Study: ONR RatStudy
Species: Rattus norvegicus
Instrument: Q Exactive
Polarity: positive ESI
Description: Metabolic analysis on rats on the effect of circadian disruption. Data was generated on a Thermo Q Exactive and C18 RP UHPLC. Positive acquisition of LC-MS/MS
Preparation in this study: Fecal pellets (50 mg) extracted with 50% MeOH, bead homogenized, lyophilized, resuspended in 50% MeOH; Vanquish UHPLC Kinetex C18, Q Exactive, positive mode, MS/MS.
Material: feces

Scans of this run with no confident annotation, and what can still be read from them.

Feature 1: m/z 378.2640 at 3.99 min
strong (>30%): 251.1793 [C19H23+ (loss of C3H13NO4)] 269.1898 [C19H25O+ (loss of C3H11NO3)] 315.1953 [C20H27O3+ (loss of C2H9NO)]
medium (5-30%): 81.0701 [C6H9+] 195.1167 [C15H15+ (loss of C7H21NO4)] 252.1827 270.1931 297.1841 [C20H25O2+ (loss of C2H11NO2)] 316.1990 337.1775
Annotation: C22H36NO4+; most likely C22H32O4 as [M+NH4]+. No structure assigned. Likely class: Prenol lipids. Estimated probability 0.85.

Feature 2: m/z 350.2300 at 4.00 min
strong (>30%): 251.1793 [C19H23+ (loss of CH9NO4)] 269.1898 [C19H25O+ (loss of CH7NO3)] 315.1953 [C20H27O3+ (loss of H2O + NH3)]
medium (5-30%): 195.1167 252.1827 270.1931 287.1998 [C19H27O2+ (loss of CH5NO2)] 297.1842 [C20H25O2+ (loss of 2 H2O + NH3)] 305.2103 [C19H29O3+ (loss of CH3NO)] 316.1986
Annotation: Tentatively CC(C)(O)c1ccc2c(c1)C(O)CC1C(C)(C(=O)O)CCCC21C or a related isomer (C20H28O4, [M+NH4]+). Estimated probability 0.65.
Possible structures for C20H28O4 [M+NH4]+ (probability): CC(C)(O)c1ccc2c(c1)C(O)CC1C(C)(C(=O)O)CCCC21C: 28% | CC(CO)c1ccc2c(c1)C(O)CC1C(C)(C(=O)O)CCCC21C: 12% | 1beta,7beta-Dihydroxydehydroabietic acid, CC(C)c1ccc2c(c1)C(O)CC1C(C)(C(=O)O)CCC(O)C21C: 5% | CC(C)(O)c1ccc2c(c1)CCC1C(C)(C(=O)O)CCC(O)C21C: 3% | CC(O)(CO)c1ccc2c(c1)CCC1C(C)(C(=O)O)CCCC21C: 3% | not listed: 49%

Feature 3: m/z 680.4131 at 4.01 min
strong (>30%): 269.1898 [C19H25O+] 315.1953 [C20H27O3+]
medium (5-30%): 251.1794 [C19H23+] 270.1935 297.1846 [C20H25O2+] 313.1794 [C20H25O3+] 316.1986 331.1902 [C20H27O4+] 332.1922 332.2270
Annotation: Ion formula probably C40H58NO8+. Estimated probability 0.56.

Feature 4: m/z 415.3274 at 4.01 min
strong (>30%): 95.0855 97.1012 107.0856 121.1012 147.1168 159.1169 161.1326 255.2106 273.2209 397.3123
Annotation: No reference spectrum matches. No confident formula. Low-mass fragments fit 161.1326 C12H17+, 159.1169 C12H15+, 147.1168 C11H15+, 107.0856 C8H11+, 97.1012 C7H13+, 95.0855 C7H11+.

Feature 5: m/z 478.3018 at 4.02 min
strong (>30%): 75.0266 [C3H7S+] 407.2565 478.2979 [precursor]
medium (5-30%): 81.0701 [C6H9+] 92.0529 [C3H10NS+] 95.0856 [C7H11+] 109.1012 [C8H13+] 149.0962 [C10H13O+] 209.1328 [C16H17+] 425.2661
Annotation: C27H44NO4S+; most likely C27H43NO4S as [M+H]+. No structure assigned. Estimated probability 0.84.
Possible structures for C27H43NO4S [M+H]+ (probability): CSCCNC(=O)CCC(C)C1CCC2C3C(=O)CC4CC(O)CCC4(C)C3CC(=O)C12C (in silico): 15% | CSCCNC(=O)CCC(C)C1CCC2C3C(=O)C(=O)C4CC(O)CCC4(C)C3CCC12C (in silico): 3% | not listed: 82%

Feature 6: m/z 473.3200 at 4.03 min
strong (>30%): 69.0702 [C5H9+] 81.0701 [C6H9+] 95.0856 [C7H11+] 107.0856 [C8H11+] 109.1012 [C8H13+] 121.1012 140.0681 294.2422 431.2771 [C24H40NaO5+ (loss of C3H6)] 473.3260 [precursor]
Annotation: C27H46NaO5+; most likely C27H46O5 as [M+Na]+. No structure assigned. Estimated probability 0.72.
Possible structures for C27H46O5 [M+Na]+ (probability): CC(C)OC(=O)CCC(C)C1CCC2C3C(O)C(O)C4CC(O)CCC4(C)C3CCC12C: 14% | CCCOC(=O)CCC(C)C1CCC2C3C(O)CC4CC(O)CCC4(C)C3CC(O)C12C: 3% | not listed: 83%

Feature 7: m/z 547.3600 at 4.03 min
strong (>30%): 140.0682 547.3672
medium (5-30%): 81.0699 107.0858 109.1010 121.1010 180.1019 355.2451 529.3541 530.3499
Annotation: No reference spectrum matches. No confident formula. Low-mass fragments fit 109.1010 C8H13+, 107.0858 C8H11+, 81.0699 C6H9+.

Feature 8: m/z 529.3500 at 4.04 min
strong (>30%): 529.3528 [precursor]
medium (5-30%): 81.0700 [C6H9+] 95.0857 [C7H11+] 107.0855 [C8H11+] 109.1012 [C8H13+] 121.1017 149.0964 [C10H13O+] 343.2212 361.2347 [C20H34NaO4+ (loss of C10H16O2)] 385.2345 [C22H34NaO4+ (loss of C8H16O2)]
Annotation: C30H50NaO6+; most likely C30H50O6 as [M+Na]+. No structure assigned. Estimated probability 0.82.

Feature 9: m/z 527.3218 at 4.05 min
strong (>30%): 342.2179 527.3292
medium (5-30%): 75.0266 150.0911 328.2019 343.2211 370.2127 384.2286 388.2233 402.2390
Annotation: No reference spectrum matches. No confident formula.

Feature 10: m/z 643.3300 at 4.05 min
strong (>30%): 180.1019 [C10H14NO2+] 303.1694 [C17H23N2O3+]
medium (5-30%): 126.0914 [C7H12NO+] 140.0681 [C5H8N4O+•] 162.0916 [C10H12NO+] 206.0811 [C11H12NO3+] 301.1538 [C17H21N2O3+] 302.1584 433.1975 [C22H29N2O7+] 517.2393 [C23H37N2O11+ (loss of C5H10N4)]
Annotation: Ion formula probably C28H47N6O11+. This spectrum alone may not be enough to confirm it. Estimated probability 0.60.

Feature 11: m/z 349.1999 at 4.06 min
strong (>30%): 85.0650 [C5H9O+] 285.1850 [C19H25O2+ (loss of CH2O2 + H2O)] 303.1951 [C19H27O3+ (loss of CH2O2)] 313.2151 331.1901 [C20H27O4+ (loss of H2O)] 349.2006 [precursor]
medium (5-30%): 149.0963 [C10H13O+] 257.1903 [C18H25O+ (loss of C2H4O4)] 295.2048 314.2187
Annotation: C20H29O5+; most likely C20H28O5 as [M+H]+. No structure assigned. Estimated probability 0.78.

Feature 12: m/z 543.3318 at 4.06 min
strong (>30%): 543.3318 [precursor]
medium (5-30%): 81.0701 [C6H9+] 95.0856 [C7H11+] 107.0856 [C8H11+] 109.1016 [C8H13+] 121.1013 123.1165 [C9H15+] 137.0594 [C8H9O2+] 140.0683 149.0961 [C10H13O+]
Annotation: C32H47O7+; most likely C32H46O7 as [M+H]+. No structure assigned. Estimated probability 0.76.
Possible structures for C32H46O7 [M+H]+ (probability): CC1(C(=O)O)CCC2(C)CCC3(C)C(=CC(=O)C4C5(C)CCC(OC(=O)C(=O)O)C(C)(C)C5CCC43C)C2C1: 33% | CC(=O)OC1CCC2(C)C(CCC3(C)C2C(=O)C=C2C4CC(C)(C(=O)O)CCC4(C)CCC23C)C1(C)C(=O)O: 7% | CC(=O)OC1C2C3=CC(=O)C4C5(C)CCCC(C)(C(=O)O)C5CCC4(C)C3(C)CCC2(C)CCC1(C)C(=O)O: 5% | not listed: 55%

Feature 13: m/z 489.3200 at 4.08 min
strong (>30%): 81.0701 [C6H9+] 95.0856 [C7H11+] 107.0855 [C8H11+] 109.1013 [C8H13+] 119.0856 [C9H11+] 121.1012 123.1168 [C9H15+] 133.1012 149.0963 [C10H13O+] 489.3223 [precursor]
Annotation: C27H46NaO6+; most likely C27H46O6 as [M+Na]+. No structure assigned. Estimated probability 0.76.

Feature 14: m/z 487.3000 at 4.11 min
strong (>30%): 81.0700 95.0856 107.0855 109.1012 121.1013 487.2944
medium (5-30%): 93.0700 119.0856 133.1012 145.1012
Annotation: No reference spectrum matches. Ranked ion formulas (unconfirmed): C24H43N2O8+, score 0.45; C36H39O+, score 0.41. Low-mass fragments fit 145.1012 C11H13+, 119.0856 C9H11+, 109.1012 C8H13+, 107.0855 C8H11+, 95.0856 C7H11+, 93.0700 C7H9+, 81.0700 C6H9+.

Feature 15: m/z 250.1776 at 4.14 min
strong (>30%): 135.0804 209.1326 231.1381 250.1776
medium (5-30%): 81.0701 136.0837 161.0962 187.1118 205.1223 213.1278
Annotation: Composition C13H25NNaO2+; not identified further. This ion alone may not settle the call. Much of the strong signal is not assigned to this ion.
